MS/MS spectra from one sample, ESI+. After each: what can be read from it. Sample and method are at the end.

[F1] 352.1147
LARGE (>33%): 352.1150 [C20H18NO5+ precursor]
MEDIUM (8-33%): 334.1059 [C20H16NO4+ (loss of H2O)]	350.0989
SMALL (<8%): 98.9767	136.0606 [C4H10NO4+]	210.0793	262.0845 [C17H12NO2+ (loss of C3H6O3)]	263.0882	306.0782	312.1211	322.0647	324.0846 [C18H14NO5+ (loss of C2H4)]	325.0818	335.1068
Annotation?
Ion formula probably C20H18NO5+. This scan alone may not settle the call. Observed at 4.4 min.

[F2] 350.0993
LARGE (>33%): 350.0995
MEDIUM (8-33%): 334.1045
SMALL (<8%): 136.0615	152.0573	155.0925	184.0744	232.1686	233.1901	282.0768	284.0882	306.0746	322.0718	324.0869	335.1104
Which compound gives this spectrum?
Ion formula probably C18H17NNaO5+. This scan alone may not settle the call. Observed at 4.4 min.

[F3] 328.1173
LARGE (>33%): 282.0753 [C16H12NO4+ (loss of C2H6O)]	284.0908 [C16H14NO4+ (loss of C2H4O)]
MEDIUM (8-33%): 283.0787
SMALL (<8%): 198.0907 [C13H12NO+]	300.0857 [C16H14NO5+ (loss of C2H4)]
What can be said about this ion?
Likely formula C18H17NO5 ([M+H]+, ion C18H18NO5+). Observed at 4.5 min.

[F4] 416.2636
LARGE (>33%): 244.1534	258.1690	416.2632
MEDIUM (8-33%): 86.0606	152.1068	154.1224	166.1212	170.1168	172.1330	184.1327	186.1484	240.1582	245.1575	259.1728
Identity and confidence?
Candidate ion formulas, none certain: C21H38NO7+ 0.57. Under C21H38NO7+: fragment formulas: 258.1690 C13H24NO4+, 244.1534 C12H22NO4+, 240.1582 C13H22NO3+, 186.1484 C10H20NO2+, 184.1327 C10H18NO2+, 172.1330 C9H18NO2+, 170.1168 C9H16NO2+, 154.1224 C9H16NO+, 152.1068 C9H14NO+. Observed at 4.5 min.

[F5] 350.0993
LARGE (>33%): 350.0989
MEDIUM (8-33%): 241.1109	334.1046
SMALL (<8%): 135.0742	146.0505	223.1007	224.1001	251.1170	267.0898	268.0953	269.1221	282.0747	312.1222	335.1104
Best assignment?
Ion formula probably C18H17NNaO5+. This scan alone may not settle the call. Observed at 4.5 min.

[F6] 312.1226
LARGE (>33%): 240.1018 [C15H14NO2+ (loss of C3H4O2)]	266.0813 [C16H12NO3+ (loss of C2H6O)]	284.0914 [C16H14NO4+ (loss of C2H4)]	312.1222 [C18H18NO4+ precursor]
MEDIUM (8-33%): 140.1077	158.1186	210.0891 [C11H14O4+•]	212.0701 [C13H10NO2+]	238.0845 [C15H12NO2+ (loss of C3H6O2)]	241.1044	285.0956
SMALL (<8%): 182.0956 [C13H12N+]	184.0746 [C12H10NO+]	255.0985
Best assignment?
Likely formula C18H17NO4 ([M+H]+, ion C18H18NO4+). Observed at 4.5 min.
Chance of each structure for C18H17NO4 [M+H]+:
  CCOC(=O)c1oc2c(c1C)c(=O)n1c3c(cccc23)CCC1 (in silico), p=0.10
  none of these, p=0.90

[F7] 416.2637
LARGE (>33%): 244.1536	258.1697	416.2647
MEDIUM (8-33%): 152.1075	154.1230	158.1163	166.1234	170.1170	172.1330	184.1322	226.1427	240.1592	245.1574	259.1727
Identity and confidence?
Candidate ion formulas, none certain: C21H38NO7+ 0.59. Under C21H38NO7+: peaks explained: 258.1697 C13H24NO4+, 244.1536 C12H22NO4+, 240.1592 C13H22NO3+, 226.1427 C12H20NO3+, 184.1322 C10H18NO2+, 172.1330 C9H18NO2+, 170.1170 C9H16NO2+, 158.1163 C8H16NO2+, 154.1230 C9H16NO+, 152.1075 C9H14NO+. Observed at 4.5 min.

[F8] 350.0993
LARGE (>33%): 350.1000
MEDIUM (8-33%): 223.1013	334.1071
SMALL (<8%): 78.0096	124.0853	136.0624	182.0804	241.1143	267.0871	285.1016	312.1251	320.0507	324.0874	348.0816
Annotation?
Ion formula probably C18H17NNaO5+. This scan alone may not settle the call. Observed at 4.5 min.

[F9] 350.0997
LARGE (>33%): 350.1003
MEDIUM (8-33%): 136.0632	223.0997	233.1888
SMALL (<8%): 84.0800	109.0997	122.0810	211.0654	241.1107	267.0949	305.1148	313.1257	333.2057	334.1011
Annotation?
Ion formula probably C18H17NNaO5+. This scan alone may not settle the call. Observed at 4.6 min.

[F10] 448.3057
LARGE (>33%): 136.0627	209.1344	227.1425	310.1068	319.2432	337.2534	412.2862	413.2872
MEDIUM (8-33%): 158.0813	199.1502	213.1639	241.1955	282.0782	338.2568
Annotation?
Composition C26H42NO5+; not identified further. Observed at 4.6 min.

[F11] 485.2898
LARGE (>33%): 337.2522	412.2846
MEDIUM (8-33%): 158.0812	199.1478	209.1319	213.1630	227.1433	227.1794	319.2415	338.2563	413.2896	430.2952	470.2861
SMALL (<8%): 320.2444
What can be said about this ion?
By mass alone: 158.0812 C7H12NO3+. Observed at 4.7 min.

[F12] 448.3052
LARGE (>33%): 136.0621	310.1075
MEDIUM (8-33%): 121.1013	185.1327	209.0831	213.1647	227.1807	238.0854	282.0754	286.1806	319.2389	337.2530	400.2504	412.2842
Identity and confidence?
Composition C26H42NO5+; not identified further. Some main peaks are unassigned, so the spectrum may be mixed. Observed at 4.7 min.

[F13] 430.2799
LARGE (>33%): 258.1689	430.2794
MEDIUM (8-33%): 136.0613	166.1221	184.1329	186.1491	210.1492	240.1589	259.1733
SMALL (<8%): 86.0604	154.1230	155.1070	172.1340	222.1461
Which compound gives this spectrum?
Candidate ion formulas, none certain: C22H40NO7+ 0.27. By mass alone: 155.1070 C9H15O2+, 154.1230 C9H16NO+, 86.0604 C4H8NO+. Observed at 4.7 min.

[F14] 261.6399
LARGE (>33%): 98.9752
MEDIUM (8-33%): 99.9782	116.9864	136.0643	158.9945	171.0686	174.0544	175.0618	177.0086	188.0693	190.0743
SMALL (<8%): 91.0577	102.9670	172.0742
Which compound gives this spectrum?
Reads as inorganic or metal-containing ion. This scan alone may not settle the call. Observed at 4.7 min.

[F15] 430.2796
LARGE (>33%): 258.1691 [C14H20N5+]	430.2794 [C23H36N5O3+ precursor]
MEDIUM (8-33%): 172.1328 [C9H18NO2+]	184.1325 [C10H18NO2+]	186.1490 [C10H20NO2+]	240.1595 [C13H22NO3+]	259.1726
SMALL (<8%): 154.1227 [C9H16NO+]	155.1055 [C9H15O2+]	166.1226 [C10H16NO+]	168.1389	210.1486 [C12H20NO2+]
Identity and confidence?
Ion formula probably C23H36N5O3+. This scan alone may not settle the call. Observed at 4.7 min.

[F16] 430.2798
LARGE (>33%): 258.1693 [C14H20N5+]	430.2799 [C23H36N5O3+ precursor]
MEDIUM (8-33%): 166.1221 [C10H16NO+]	184.1326 [C10H18NO2+]	186.1482 [C10H20NO2+]	240.1589 [C13H22NO3+]	259.1727
SMALL (<8%): 154.1227 [C9H16NO+]	155.1066 [C9H15O2+]	168.1376 [C10H18NO+]	172.1325 [C9H18NO2+]	210.1479 [C12H20NO2+]
Which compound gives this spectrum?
Ion formula probably C23H36N5O3+. This scan alone may not settle the call. Observed at 4.8 min.

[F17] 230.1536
LARGE (>33%): 159.0675 [C10H9NO+•]	230.1535 [C15H20NO+ precursor]
MEDIUM (8-33%): 172.0751 [C11H10NO+ (loss of C4H10)]
SMALL (<8%): 160.0737	173.0834
What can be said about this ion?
Likely formula C15H19NO ([M+H]+, ion C15H20NO+). This scan alone may not settle the call. Observed at 4.8 min.
Chance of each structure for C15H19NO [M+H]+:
  2-hexyl-1H-quinolin-4-one, CCCCCCc1cc(=O)c2ccccc2[nH]1 (in silico), p=0.14
  none of these, p=0.86

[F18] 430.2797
LARGE (>33%): 258.1693 [C14H20N5+]	430.2797 [C23H36N5O3+ precursor]
MEDIUM (8-33%): 166.1222 [C10H16NO+]	172.1322 [C9H18NO2+]	184.1325 [C10H18NO2+]	186.1481 [C10H20NO2+]	240.1587 [C13H22NO3+]	259.1724
SMALL (<8%): 154.1223 [C9H16NO+]	155.1067 [C9H15O2+]	168.1376 [C10H18NO+]	210.1481 [C12H20NO2+]
Identity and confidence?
Ion formula probably C23H36N5O3+. This scan alone may not settle the call. Observed at 4.8 min.

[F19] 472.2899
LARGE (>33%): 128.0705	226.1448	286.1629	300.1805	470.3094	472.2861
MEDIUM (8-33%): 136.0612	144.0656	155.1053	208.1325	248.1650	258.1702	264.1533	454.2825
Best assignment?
By mass alone: 144.0656 C6H10NO3+, 128.0705 C6H10NO2+. Observed at 4.9 min.

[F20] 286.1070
LARGE (>33%): 268.0964 [C16H14NO3+ (loss of H2O)]
MEDIUM (8-33%): 212.1066 [C14H14NO+ (loss of C2H2O3)]	269.0993
SMALL (<8%): 184.1109 [C13H14N+]	270.1855
Best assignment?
[M+H]+ of C16H15NO4, probably Coumarin 343, O=C(O)c1cc2cc3c4c(c2oc1=O)CCCN4CCC3. Likely class: Coumarins and derivatives. Observed at 5.0 min.
Chance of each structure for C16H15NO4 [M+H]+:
  Coumarin 343, O=C(O)c1cc2cc3c4c(c2oc1=O)CCCN4CCC3, p=0.82
  none of these, p=0.18

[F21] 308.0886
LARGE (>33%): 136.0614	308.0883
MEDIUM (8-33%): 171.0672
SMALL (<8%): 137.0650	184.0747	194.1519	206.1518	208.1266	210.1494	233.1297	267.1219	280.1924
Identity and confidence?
Ion formula probably C16H15NNaO4+. This scan alone may not settle the call. Observed at 5.0 min.

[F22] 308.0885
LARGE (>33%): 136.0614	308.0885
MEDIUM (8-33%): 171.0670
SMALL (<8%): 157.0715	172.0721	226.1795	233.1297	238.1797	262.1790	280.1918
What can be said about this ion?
Ion formula probably C16H15NNaO4+. This scan alone may not settle the call. Observed at 5.0 min.

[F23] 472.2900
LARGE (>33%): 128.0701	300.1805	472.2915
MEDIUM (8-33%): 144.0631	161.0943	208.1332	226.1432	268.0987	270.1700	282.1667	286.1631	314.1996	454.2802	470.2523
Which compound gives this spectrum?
Mass differences fit H2O to 454.2802. Observed at 5.0 min.

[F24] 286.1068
LARGE (>33%): 268.0959 [C16H14NO3+ (loss of H2O)]
MEDIUM (8-33%): 184.1111 [C13H14N+]	212.1062 [C14H14NO+ (loss of C2H2O3)]	269.0992
Identity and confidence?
[M+H]+ of C16H15NO4, probably Coumarin 343, O=C(O)c1cc2cc3c4c(c2oc1=O)CCCN4CCC3. Likely class: Coumarins and derivatives. Observed at 5.0 min.
Chance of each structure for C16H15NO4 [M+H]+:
  Coumarin 343, O=C(O)c1cc2cc3c4c(c2oc1=O)CCCN4CCC3, p=0.82
  none of these, p=0.18

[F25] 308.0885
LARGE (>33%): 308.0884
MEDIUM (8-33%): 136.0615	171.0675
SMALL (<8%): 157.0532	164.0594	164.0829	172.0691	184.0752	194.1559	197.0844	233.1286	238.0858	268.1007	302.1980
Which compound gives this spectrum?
Ion formula probably C16H15NNaO4+. This scan alone may not settle the call. Observed at 5.0 min.

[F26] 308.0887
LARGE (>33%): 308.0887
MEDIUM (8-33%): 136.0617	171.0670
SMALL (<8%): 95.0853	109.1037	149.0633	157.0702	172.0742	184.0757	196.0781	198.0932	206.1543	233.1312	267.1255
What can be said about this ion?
By mass alone: 95.0853 C7H11+. Observed at 5.1 min.

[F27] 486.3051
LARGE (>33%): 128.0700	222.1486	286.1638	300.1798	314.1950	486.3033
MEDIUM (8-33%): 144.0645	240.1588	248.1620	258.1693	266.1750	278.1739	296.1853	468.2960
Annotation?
Candidate ion formulas, none certain: C25H44NO8+ 0.89. Top candidate: [M+H]+ of C25H43NO8. Under C25H44NO8+: assigned ions: 468.2960 C25H42NO7+, 314.1950 C16H28NO5+, 300.1798 C15H26NO5+, 296.1853 C16H26NO4+, 286.1638 C14H24NO5+, 278.1739 C16H24NO3+, 266.1750 C15H24NO3+, 258.1693 C13H24NO4+, 240.1588 C13H22NO3+, 222.1486 C13H20NO2+, 144.0645 C6H10NO3+, 128.0700 C6H10NO2+. Mass differences fit H2O to 468.2960. Observed at 5.1 min.

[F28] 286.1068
LARGE (>33%): 268.0960 [C16H14NO3+ (loss of H2O)]
MEDIUM (8-33%): 184.1116 [C13H14N+]	212.1064 [C14H14NO+ (loss of C2H2O3)]	269.0999
Identity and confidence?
[M+H]+ of C16H15NO4, probably Coumarin 343, O=C(O)c1cc2cc3c4c(c2oc1=O)CCCN4CCC3. Likely class: Coumarins and derivatives. Observed at 5.2 min.
Chance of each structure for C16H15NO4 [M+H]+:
  Coumarin 343, O=C(O)c1cc2cc3c4c(c2oc1=O)CCCN4CCC3, p=0.82
  none of these, p=0.18

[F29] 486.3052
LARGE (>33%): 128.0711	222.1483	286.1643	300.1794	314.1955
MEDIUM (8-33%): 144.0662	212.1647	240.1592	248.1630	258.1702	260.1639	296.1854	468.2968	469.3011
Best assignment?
Candidate ion formulas, none certain: C25H44NO8+ 0.86. Top candidate: [M+H]+ of C25H43NO8. Under C25H44NO8+: fragments: 468.2968 C25H42NO7+, 314.1955 C16H28NO5+, 300.1794 C15H26NO5+, 296.1854 C16H26NO4+, 286.1643 C14H24NO5+, 260.1639 C16H22NO2+, 258.1702 C13H24NO4+, 248.1630 C15H22NO2+, 240.1592 C13H22NO3+, 222.1483 C13H20NO2+, 212.1647 C12H22NO2+, 128.0711 C6H10NO2+. Mass differences fit H2O to 468.2968. Observed at 5.2 min.

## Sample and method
Organism or sample type: Pseudomonas aeruginosa
Mass spectrometer: impact
Setting: static 24-well plate, 37 C
Porcine gastric mucin % w/v: 0.5
Time: 72 h
Strain: PAO1
Medium: Soothill artificial sputum medium
Project: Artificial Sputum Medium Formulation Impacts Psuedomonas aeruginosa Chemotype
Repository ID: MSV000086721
